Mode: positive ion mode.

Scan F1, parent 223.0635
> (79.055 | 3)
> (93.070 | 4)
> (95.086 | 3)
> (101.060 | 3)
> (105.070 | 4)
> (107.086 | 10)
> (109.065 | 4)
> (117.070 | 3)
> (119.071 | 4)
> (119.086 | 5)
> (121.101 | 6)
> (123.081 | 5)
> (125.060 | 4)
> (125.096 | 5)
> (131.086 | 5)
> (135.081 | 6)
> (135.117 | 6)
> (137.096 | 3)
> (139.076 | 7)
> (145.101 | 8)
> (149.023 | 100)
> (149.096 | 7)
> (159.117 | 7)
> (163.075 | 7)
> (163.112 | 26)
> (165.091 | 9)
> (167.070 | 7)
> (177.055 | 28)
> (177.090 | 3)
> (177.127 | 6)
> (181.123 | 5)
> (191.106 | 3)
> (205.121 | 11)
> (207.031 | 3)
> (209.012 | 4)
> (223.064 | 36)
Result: Fragments with one fitting formula: 135.081 C9H11O+, 125.096 C8H13O+, 119.086 C9H11+, 107.086 C8H11+. Elutes at 0.5 min.

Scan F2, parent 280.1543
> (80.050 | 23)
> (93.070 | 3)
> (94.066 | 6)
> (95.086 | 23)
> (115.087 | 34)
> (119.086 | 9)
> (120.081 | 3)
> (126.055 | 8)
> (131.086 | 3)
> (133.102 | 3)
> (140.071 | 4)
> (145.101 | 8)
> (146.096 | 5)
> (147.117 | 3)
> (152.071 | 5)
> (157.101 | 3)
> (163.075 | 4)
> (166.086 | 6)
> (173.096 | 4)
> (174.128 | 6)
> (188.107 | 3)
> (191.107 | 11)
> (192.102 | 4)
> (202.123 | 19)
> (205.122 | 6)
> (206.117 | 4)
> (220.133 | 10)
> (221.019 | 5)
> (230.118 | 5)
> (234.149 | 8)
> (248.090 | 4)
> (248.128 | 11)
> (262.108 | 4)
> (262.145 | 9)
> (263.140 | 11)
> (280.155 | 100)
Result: The ion is C15H22NO4+. May be an in-source fragment. Elutes at 1.0 min.
Peak assignments: 80.050 C5H6N+; 93.070 C7H9+; 94.066 C6H8N+; 95.086 C7H11+; 119.086 C9H11+; 120.081 C8H10N+; 126.055 C6H8NO2+; 131.086 C10H11+; 140.071 C7H10NO2+; 146.096 C10H12N+; 147.117 C11H15+; 152.071 C8H10NO2+; 157.101 C12H13+; 163.075 C10H11O2+; 166.086 C9H12NO2+; 173.096 C12H13O+; 174.128 C12H16N+; 188.107 C12H14NO+ (C3H8O3 lost); 191.107 C12H15O2+ (C3H7NO2 lost); 192.102 C11H14NO2+ (C4H8O2 lost); 202.123 C13H16NO+ (C2H6O3 lost); 205.122 C13H17O2+ (C2H5NO2 lost); 220.133 C13H18NO2+ (C2H4O2 lost); 230.118 C14H16NO2+ (CH6O2 lost); 234.149 C14H20NO2+ (CH2O2 lost); 248.128 C14H18NO3+ (CH4O lost); 262.145 C15H20NO3+ (H2O lost); 280.155 C15H22NO4+ (precursor)

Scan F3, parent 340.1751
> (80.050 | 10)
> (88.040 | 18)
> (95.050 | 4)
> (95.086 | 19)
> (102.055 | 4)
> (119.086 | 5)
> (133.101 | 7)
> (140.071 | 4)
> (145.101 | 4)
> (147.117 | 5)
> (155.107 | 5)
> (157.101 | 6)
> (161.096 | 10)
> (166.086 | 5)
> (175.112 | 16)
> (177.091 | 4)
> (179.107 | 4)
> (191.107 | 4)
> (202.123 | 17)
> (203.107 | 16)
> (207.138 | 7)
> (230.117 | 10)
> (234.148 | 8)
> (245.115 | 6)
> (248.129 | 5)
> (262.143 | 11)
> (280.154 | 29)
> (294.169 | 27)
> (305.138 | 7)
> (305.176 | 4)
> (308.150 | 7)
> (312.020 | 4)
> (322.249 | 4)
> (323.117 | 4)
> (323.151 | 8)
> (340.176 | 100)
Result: C17H26NO6+; most likely C17H25NO6 as [M+H]+. No structure assigned. Class: Carboxylic acids and derivatives. Elutes at 1.2 min.
Peak assignments: 80.050 C5H6N+; 88.040 C3H6NO2+; 95.050 C6H7O+; 95.086 C7H11+; 102.055 C4H8NO2+; 119.086 C9H11+; 140.071 C7H10NO2+; 147.117 C11H15+; 155.107 C9H15O2+; 157.101 C12H13+; 161.096 C11H13O+; 166.086 C9H12NO2+; 175.112 C12H15O+; 177.091 C11H13O2+; 179.107 C11H15O2+; 191.107 C12H15O2+; 202.123 C13H16NO+; 203.107 C13H15O2+; 207.138 C13H19O2+; 230.117 C14H16NO2+; 248.129 C14H18NO3+ (C3H8O3 lost); 280.154 C15H22NO4+ (C2H4O2 lost); 305.138 C17H21O5+ (H2O + NH3 lost); 308.150 C16H22NO5+ (CH4O lost); 323.151 C17H23O6+ (NH3 lost); 340.176 C17H26NO6+ (precursor)

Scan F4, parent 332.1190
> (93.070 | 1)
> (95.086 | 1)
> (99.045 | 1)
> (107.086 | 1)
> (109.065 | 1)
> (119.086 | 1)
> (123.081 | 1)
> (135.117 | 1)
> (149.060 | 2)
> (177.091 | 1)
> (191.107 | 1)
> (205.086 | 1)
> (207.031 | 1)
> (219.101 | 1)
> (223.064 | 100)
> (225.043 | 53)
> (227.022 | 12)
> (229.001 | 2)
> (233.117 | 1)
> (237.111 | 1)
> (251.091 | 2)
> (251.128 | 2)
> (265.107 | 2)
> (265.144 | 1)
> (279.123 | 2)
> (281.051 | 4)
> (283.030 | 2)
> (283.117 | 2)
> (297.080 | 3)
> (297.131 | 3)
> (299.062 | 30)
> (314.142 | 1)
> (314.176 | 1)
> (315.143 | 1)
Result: Likely siloxane background ion. Elutes at 1.1 min.

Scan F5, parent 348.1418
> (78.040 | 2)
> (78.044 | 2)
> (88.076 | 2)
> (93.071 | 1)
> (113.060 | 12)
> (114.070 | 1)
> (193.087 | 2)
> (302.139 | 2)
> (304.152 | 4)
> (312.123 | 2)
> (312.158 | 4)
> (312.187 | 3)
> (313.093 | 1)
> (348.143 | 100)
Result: Best ion formula, uncertain: C16H23NNaO6+. Elutes at 0.6 min.
Peak assignments: 88.076 C4H10NO+; 93.071 C7H9+; 113.060 C6H9O2+; 193.087 C11H13O3+; 304.152 C15H23NNaO4+ (CO2 lost); 348.143 C16H23NNaO6+ (precursor)

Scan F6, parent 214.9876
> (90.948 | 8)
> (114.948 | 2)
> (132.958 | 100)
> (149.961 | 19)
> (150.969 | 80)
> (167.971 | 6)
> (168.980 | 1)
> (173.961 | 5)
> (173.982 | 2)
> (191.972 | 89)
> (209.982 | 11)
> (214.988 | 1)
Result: Likely inorganic or metal-containing ion. Elutes at 0.2 min.

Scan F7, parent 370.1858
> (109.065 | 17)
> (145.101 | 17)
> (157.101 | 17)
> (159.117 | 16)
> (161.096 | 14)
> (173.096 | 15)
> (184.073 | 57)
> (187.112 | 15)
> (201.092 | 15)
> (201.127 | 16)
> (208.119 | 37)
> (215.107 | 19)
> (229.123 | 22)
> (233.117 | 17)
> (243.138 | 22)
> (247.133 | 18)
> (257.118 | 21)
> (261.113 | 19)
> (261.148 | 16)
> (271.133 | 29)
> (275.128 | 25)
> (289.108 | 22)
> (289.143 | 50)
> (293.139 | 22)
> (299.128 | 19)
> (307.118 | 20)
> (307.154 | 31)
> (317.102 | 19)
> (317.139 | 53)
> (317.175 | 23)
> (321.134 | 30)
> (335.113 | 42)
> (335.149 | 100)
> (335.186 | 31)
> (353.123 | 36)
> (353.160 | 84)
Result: Tentative formulas, best first: C18H28NO7+ (76% of fragment height). If C18H28NO7+: fragment formulas: 353.160 C18H25O7+, 335.149 C18H23O6+, 321.134 C17H21O6+, 317.139 C18H21O5+, 307.154 C17H23O5+, 307.118 C16H19O6+, 299.128 C18H19O4+, 293.139 C16H21O5+, 289.143 C17H21O4+, 289.108 C16H17O5+, 275.128 C16H19O4+, 271.133 C17H19O3+, 261.113 C15H17O4+, 257.118 C16H17O3+, 247.133 C15H19O3+, 243.138 C16H19O2+, 233.117 C14H17O3+, 229.123 C15H17O2+, 208.119 C8H18NO5+, 201.127 C14H17O+, 201.092 C13H13O2+, 187.112 C13H15O+, 173.096 C12H13O+, 161.096 C11H13O+, 159.117 C12H15+, 157.101 C12H13+, 109.065 C7H9O+. Neutral losses: NH3 to 353.160, H2O + NH3 to 335.149. Elutes at 1.0 min.

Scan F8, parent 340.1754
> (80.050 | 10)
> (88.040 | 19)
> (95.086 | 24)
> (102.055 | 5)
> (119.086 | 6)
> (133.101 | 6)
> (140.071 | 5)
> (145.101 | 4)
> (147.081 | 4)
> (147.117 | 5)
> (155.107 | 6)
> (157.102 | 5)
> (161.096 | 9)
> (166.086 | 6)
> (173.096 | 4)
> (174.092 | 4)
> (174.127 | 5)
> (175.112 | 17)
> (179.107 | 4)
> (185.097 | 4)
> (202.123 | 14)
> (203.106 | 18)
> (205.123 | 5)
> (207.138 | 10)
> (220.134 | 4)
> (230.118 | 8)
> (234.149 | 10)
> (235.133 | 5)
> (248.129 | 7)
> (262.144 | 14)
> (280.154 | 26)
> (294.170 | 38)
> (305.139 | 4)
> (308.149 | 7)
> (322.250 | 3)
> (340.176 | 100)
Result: C17H26NO6+; most likely C17H25NO6 as [M+H]+. No structure assigned. Class: Carboxylic acids and derivatives. Elutes at 0.7 min.
Peak assignments: 80.050 C5H6N+; 88.040 C3H6NO2+; 95.086 C7H11+; 102.055 C4H8NO2+; 119.086 C9H11+; 140.071 C7H10NO2+; 147.081 C10H11O+; 147.117 C11H15+; 155.107 C9H15O2+; 157.102 C12H13+; 161.096 C11H13O+; 166.086 C9H12NO2+; 173.096 C12H13O+; 174.092 C11H12NO+; 175.112 C12H15O+; 179.107 C11H15O2+; 185.097 C13H13O+; 202.123 C13H16NO+; 203.106 C13H15O2+; 205.123 C13H17O2+; 207.138 C13H19O2+; 220.134 C13H18NO2+; 230.118 C14H16NO2+; 234.149 C14H20NO2+; 235.133 C14H19O3+; 248.129 C14H18NO3+ (C3H8O3 lost); 262.144 C15H20NO3+ (C2H6O3 lost); 294.170 C16H24NO4+ (CH2O2 lost); 305.139 C17H21O5+ (H2O + NH3 lost); 340.176 C17H26NO6+ (precursor)

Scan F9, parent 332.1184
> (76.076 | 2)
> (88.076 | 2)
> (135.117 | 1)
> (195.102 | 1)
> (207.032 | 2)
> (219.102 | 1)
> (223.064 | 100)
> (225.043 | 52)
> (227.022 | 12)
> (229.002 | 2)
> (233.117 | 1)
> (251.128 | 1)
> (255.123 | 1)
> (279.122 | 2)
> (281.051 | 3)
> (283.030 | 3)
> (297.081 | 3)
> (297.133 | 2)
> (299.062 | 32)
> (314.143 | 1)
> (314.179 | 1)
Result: Likely siloxane background ion. Elutes at 0.5 min.

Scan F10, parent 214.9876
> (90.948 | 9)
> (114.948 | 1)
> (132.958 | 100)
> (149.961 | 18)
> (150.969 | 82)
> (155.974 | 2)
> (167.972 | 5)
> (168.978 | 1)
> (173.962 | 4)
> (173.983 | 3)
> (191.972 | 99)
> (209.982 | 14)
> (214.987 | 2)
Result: Likely inorganic or metal-containing ion. Elutes at 0.3 min.

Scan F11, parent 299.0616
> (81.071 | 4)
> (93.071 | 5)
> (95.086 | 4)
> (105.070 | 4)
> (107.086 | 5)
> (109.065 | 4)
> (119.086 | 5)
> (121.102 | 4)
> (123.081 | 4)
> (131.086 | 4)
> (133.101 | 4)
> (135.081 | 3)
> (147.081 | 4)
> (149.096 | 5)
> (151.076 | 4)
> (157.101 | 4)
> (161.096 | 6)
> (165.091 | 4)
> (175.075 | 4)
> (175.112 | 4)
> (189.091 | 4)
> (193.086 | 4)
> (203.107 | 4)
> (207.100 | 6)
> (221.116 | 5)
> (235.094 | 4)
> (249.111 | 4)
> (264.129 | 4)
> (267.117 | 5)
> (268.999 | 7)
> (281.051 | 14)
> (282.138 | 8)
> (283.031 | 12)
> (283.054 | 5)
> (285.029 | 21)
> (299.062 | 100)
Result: Neutral losses: H2O to 281.051. Fragments with one fitting formula: 95.086 C7H11+, 93.071 C7H9+, 81.071 C6H9+. Elutes at 1.0 min.

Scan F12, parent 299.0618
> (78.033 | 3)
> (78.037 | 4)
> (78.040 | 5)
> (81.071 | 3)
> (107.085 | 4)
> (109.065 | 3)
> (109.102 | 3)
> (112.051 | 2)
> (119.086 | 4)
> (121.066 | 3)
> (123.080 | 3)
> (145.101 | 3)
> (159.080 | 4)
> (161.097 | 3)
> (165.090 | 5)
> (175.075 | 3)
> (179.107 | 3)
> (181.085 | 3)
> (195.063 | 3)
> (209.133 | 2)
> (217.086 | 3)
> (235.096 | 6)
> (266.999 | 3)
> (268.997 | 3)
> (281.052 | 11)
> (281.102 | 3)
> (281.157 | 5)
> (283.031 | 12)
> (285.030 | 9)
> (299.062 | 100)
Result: Neutral losses: H2O to 281.052. Fragments with one fitting formula: 112.051 C4H6N3O+. Elutes at 0.6 min.

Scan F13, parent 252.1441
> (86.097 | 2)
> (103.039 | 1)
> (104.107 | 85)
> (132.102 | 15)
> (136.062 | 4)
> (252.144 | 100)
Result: C10H22NO6+; most likely C10H22NO6 as [M]+. No structure assigned. Elutes at 0.4 min.
Structure candidates for C10H22NO6 [M]+, most likely first: C[N+](C)(C)CCOC(=O)C(O)C(O)C(O)CO (in silico), p=0.20; not listed, p=0.80
Peak assignments: 104.107 C5H14NO+; 132.102 C6H14NO2+; 252.144 C10H22NO6+ (precursor)

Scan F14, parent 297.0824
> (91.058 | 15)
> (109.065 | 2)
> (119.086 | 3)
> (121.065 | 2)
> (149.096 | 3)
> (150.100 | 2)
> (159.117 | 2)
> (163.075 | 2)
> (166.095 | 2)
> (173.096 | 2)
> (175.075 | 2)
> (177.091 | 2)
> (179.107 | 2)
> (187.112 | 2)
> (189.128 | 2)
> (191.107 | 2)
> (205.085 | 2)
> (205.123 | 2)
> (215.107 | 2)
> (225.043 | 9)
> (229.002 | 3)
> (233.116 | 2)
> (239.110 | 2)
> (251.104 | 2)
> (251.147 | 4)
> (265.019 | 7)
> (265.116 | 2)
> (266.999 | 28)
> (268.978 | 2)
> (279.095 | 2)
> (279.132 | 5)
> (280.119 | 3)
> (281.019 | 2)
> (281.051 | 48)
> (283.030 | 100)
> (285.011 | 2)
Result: Reads as iron adduct ion (FeC10H25O4S+). Elutes at 1.2 min.

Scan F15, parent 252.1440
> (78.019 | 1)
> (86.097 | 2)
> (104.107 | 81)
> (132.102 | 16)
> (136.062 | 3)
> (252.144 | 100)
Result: C10H22NO6+; most likely C10H22NO6 as [M]+. No structure assigned. Elutes at 0.8 min.
Structure candidates for C10H22NO6 [M]+, most likely first: C[N+](C)(C)CCOC(=O)C(O)C(O)C(O)CO (in silico), p=0.20; not listed, p=0.80
Peak assignments: 104.107 C5H14NO+; 132.102 C6H14NO2+; 252.144 C10H22NO6+ (precursor)

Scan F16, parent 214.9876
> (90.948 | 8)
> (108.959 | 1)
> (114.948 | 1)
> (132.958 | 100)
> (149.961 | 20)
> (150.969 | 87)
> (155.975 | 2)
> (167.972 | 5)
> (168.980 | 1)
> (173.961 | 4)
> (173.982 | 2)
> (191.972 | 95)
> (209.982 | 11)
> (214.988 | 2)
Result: Likely inorganic or metal-containing ion. Elutes at 0.1 min.

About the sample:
Source given for the study: environmental samples
Acquired on: Q Exactive
Preparation in this study: Solid-phase extracted (PPL) seawater DOM; native spray infusion with or without metal mix (Fe) addition; Q Exactive.
Run details: material: surface seawater DOM (PPL extract); treatment: no metal added; method: native electrospray, Q Exactive; setting: California Current Ecosystem surface seawater
Data set: CCE 2017 Functional Metabolomics II (Native Spray - Metal Addition)
Repository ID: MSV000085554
